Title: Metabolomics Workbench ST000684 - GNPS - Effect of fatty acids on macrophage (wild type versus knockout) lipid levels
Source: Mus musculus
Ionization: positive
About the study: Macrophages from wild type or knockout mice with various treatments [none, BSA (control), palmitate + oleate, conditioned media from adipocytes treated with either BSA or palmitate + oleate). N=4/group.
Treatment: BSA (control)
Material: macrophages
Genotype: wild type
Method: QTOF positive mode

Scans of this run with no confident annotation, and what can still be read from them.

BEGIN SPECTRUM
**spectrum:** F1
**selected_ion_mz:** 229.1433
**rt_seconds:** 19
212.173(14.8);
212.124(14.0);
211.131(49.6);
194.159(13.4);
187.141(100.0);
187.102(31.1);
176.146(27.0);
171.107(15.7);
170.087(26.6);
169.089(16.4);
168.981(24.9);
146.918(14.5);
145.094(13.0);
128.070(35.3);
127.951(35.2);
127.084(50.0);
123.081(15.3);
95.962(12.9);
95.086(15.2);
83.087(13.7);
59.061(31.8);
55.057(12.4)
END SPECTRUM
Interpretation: Losses from the precursor: H2O to 211.131, C6H10O4 to 83.087. Fragments with one fitting formula: 123.081 C8H11O+, 95.086 C7H11+, 59.061 C2H7N2+. Formula: undetermined. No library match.

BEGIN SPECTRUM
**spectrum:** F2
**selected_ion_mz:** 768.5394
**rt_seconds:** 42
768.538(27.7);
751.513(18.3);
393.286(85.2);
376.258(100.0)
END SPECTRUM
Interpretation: Best ion formula, uncertain: C42H70N7O6+. Another ion of the same compound would help confirm this. Estimated probability 0.72.
Annotated peaks: 376.258 C21H34N3O3+ | 393.286 C21H37N4O3+ | 751.513 C42H67N6O6+ (NH3 lost) | 768.538 C42H70N7O6+ (precursor)

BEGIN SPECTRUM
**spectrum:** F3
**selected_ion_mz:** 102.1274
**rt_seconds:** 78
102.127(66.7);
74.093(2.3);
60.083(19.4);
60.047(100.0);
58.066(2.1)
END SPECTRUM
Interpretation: Best ion formula, uncertain: C6H16N+.

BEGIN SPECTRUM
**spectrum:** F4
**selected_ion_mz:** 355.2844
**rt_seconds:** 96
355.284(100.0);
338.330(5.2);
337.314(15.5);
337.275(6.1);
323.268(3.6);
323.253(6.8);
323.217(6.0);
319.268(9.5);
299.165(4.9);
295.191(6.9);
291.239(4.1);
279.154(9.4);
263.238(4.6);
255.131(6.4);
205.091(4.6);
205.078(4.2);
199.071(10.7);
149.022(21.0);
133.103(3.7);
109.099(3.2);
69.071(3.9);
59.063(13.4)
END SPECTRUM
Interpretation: Best ion formula, uncertain: C21H39O4+.

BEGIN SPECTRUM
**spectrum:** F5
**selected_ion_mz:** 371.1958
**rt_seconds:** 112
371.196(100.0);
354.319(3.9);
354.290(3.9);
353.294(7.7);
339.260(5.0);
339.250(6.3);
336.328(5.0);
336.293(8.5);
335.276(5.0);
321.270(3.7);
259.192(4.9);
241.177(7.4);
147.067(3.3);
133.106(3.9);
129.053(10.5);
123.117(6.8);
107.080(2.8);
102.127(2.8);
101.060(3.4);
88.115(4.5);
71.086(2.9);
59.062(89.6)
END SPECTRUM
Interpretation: Best ion formula, uncertain: C21H27N2O4+. The call may need more than this one scan.

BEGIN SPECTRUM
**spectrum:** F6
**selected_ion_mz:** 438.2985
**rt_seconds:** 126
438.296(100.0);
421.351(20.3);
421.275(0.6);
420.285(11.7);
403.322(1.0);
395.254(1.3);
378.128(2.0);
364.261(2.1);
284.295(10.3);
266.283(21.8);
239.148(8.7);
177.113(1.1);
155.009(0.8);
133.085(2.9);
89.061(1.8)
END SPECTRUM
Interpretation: Probably LPE O-16:1, C21H44NO6P, as [M+H]+. Estimated probability 0.88.
Annotated peaks: 266.283 C18H36N+ | 284.295 C18H38NO+ | 364.261 C18H39NO4P+ (C3H6O2 lost) | 395.254 C19H40O6P+ (C2H5N lost) | 420.285 C21H43NO5P+ (H2O lost) | 438.296 C21H45NO6P+ (precursor)

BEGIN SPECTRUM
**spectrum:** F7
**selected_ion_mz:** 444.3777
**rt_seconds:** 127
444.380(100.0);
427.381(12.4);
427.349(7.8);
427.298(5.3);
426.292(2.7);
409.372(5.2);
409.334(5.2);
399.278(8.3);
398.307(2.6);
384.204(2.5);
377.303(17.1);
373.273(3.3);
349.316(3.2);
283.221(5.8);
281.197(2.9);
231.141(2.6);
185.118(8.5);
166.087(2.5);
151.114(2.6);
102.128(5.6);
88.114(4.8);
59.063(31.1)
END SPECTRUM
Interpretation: Losses from the precursor: NH3 to 427.349. Fragments with one fitting formula: 102.128 C6H16N+. Formula: undetermined. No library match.

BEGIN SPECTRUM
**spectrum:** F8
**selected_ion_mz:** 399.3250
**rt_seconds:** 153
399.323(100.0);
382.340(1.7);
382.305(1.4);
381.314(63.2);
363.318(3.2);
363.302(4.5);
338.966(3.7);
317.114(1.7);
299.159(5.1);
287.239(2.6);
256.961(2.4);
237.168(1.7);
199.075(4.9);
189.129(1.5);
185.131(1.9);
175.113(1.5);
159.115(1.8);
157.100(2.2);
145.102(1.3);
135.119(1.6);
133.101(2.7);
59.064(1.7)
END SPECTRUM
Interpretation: Composition C27H43O2+; not identified further. Estimated probability 0.99.
Annotated peaks: 133.101 C10H13+ | 363.302 C27H39+ (2 H2O lost) | 381.314 C27H41O+ (H2O lost) | 399.323 C27H43O2+ (precursor)
Candidates, with the chance of each: Calcitriol, C=C1C(=CC=C2CCCC3(C)C2CCC3C(C)CCCC(C)(C)O)CC(O)CC1O as [M+H-H2O]+: 0.27 | 1alpha,25-Dihydroxy-previtamin D3, CC1=C(C=CC2=CCCC3(C)C2CCC3C(C)CCCC(C)(C)O)CC(O)CC1O as [M+H-H2O]+: 0.11 | Tacalcitol, C=C1C(=CC=C2CCCC3(C)C2CCC3C(C)CCC(O)C(C)C)CC(O)CC1O as [M+H-H2O]+: 0.10 | CC(C)CCCC(C)C1CCC2C3=CC=C4CC(O)C5OC5C4(C)C3CCC21C as [M+H]+: 0.08 | 25-hydroxycholest-4,6-dien-3-one, CC(CCCC(C)(C)O)C1CCC2C3C=CC4=CC(=O)CCC4(C)C3CCC12C as [M+H]+: 0.05 | not listed: 0.39

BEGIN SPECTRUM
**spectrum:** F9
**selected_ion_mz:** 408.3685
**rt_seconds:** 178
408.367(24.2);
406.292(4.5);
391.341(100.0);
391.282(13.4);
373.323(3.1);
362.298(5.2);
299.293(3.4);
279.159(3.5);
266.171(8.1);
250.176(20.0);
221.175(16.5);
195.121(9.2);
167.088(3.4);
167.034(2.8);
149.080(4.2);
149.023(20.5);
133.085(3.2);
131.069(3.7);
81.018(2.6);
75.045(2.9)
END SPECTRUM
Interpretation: Best ion formula, uncertain: C22H50NO5+. Estimated probability 0.66.
Annotated peaks: 149.080 C6H13O4+ | 195.121 C8H19O5+ | 221.175 C11H25O4+ | 391.341 C22H47O5+ (NH3 lost) | 408.367 C22H50NO5+ (precursor)
Candidates for C22H46O5 [M+NH4]+, with the chance of each: 2-[2-[2-(2-tetradecoxyethoxy)ethoxy]ethoxy]ethanol, CCCCCCCCCCCCCCOCCOCCOCCOCCO: 0.21 | CC(C)CCCC(C)CCCC(C)CCCOCC(O)COCC(O)CO: 0.14 | 3-(3-hexadecoxy-2-hydroxypropoxy)propane-1,2-diol, CCCCCCCCCCCCCCCCOCC(O)COCC(O)CO: 0.03 | not listed: 0.62

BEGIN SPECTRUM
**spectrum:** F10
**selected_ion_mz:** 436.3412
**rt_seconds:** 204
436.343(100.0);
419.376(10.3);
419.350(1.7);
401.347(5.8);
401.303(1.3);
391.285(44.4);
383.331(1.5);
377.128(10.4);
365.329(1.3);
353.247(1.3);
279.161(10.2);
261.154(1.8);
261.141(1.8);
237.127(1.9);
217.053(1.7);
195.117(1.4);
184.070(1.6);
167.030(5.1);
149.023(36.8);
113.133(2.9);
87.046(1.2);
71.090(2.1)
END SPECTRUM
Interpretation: Ion C26H46NO4+, likely [M+NH4]+ of C26H42O4; structure open. A better scan would help confirm this. Estimated probability 0.88.
Annotated peaks: 149.023 C8H5O3+ | 237.127 C17H17O+ | 391.285 C24H39O4+ (C2H7N lost) | 436.343 C26H46NO4+ (precursor)

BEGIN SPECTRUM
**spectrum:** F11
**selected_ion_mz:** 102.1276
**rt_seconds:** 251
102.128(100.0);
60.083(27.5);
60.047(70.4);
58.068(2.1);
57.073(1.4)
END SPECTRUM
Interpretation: Best ion formula, uncertain: C6H16N+.

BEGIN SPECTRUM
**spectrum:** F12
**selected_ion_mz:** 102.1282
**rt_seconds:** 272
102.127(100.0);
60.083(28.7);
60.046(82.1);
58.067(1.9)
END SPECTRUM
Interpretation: Best ion formula, uncertain: C6H16N+. Some main peaks are unassigned, so the spectrum may be mixed.

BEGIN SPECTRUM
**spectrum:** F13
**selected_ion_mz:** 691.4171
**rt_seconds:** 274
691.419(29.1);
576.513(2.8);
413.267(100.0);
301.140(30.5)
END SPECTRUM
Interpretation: Best ion formula, uncertain: C40H60NaO8+. Estimated probability 0.77.
Annotated peaks: 301.140 C16H22NaO4+ | 691.419 C40H60NaO8+ (precursor)

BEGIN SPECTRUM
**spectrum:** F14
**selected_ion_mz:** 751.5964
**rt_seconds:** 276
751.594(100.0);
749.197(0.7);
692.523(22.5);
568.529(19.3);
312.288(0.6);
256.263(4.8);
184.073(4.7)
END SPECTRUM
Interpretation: A weak lead: SM 35:0;O4, C40H83N2O8P, [M+H]+. Estimated probability 0.57.
Annotated peaks: 184.073 C5H15NO4P+ | 256.263 C16H34NO+ | 568.529 C35H70NO4+ | 692.523 C37H75NO8P+ (C3H9N lost) | 751.594 C40H84N2O8P+ (precursor)

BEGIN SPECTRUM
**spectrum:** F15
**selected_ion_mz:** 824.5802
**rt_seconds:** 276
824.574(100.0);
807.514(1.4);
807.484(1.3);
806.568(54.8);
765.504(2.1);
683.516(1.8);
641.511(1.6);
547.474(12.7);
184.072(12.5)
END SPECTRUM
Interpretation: Probably PC 38:5;O, C46H82NO9P, as [M+H]+. Estimated probability 0.73.
Annotated peaks: 184.072 C9H12O4+• | 806.568 C46H81NO8P+ (H2O lost) | 824.574 C46H83NO9P+ (precursor)
